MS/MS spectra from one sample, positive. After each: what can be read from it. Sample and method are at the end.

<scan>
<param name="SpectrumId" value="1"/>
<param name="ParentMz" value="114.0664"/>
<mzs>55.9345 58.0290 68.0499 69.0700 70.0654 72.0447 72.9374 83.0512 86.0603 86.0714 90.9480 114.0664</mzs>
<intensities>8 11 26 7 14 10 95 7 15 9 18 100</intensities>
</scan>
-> Tentative composition C4H8N3O+. The spectrum may be mixed. tR 559 s. Collision energy 40.

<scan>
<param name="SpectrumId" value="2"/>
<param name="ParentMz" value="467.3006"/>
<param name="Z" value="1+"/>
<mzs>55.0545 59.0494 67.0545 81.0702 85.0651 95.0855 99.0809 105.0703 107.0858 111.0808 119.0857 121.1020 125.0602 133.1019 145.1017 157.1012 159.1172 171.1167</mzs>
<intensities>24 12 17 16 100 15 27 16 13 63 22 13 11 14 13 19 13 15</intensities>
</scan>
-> Tentative composition C26H43O7+. (p = 0.52). tR 558 s. Collision energy 40.
Fragment ions: m/z 55.0545 C4H7+; m/z 59.0494 C3H7O+; m/z 67.0545 C5H7+; m/z 81.0702 C6H9+; m/z 85.0651 C5H9O+; m/z 95.0855 C7H11+; m/z 99.0809 C6H11O+; m/z 105.0703 C8H9+; m/z 107.0858 C8H11+; m/z 111.0808 C7H11O+; m/z 119.0857 C9H11+; m/z 121.1020 C9H13+; m/z 125.0602 C7H9O2+; m/z 133.1019 C10H13+; m/z 145.1017 C11H13+; m/z 157.1012 C12H13+; m/z 159.1172 C12H15+; m/z 171.1167 C13H15+

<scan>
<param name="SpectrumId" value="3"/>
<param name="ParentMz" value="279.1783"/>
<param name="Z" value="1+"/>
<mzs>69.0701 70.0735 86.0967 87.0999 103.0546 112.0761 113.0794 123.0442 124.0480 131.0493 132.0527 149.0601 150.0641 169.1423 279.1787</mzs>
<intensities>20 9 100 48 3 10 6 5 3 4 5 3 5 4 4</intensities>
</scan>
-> [M+H]+ of C16H23NO3; best candidate, uncertain: O=C(CCCCc1ccc(O)c(O)c1)N1CCCCC1. Likely class: Piperidines. The selected precursor is its M+1 isotope peak. (p = 0.70). tR 555 s. Collision energy 40.

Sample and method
Species: Homo sapiens
MS platform: Thermo Fusion Tribrid Orbitrap
Study design: Untargeted metabolomics of human feces was used to find candidate activators of the aryl hydrocarbon receptor produced by gut microbiota. Feces came from people at risk for cardiovascular disease in a crossover feeding trial with defined diets.
Material: feces
Extract: 80% methanol with 0.1% formic acid
Run details: treatment: defined diet; chromatography: Reversed phase; BEH C18 column (2.1 × 100 mm, 1.7 µm particle size; )
Study: Global profiling for human feces
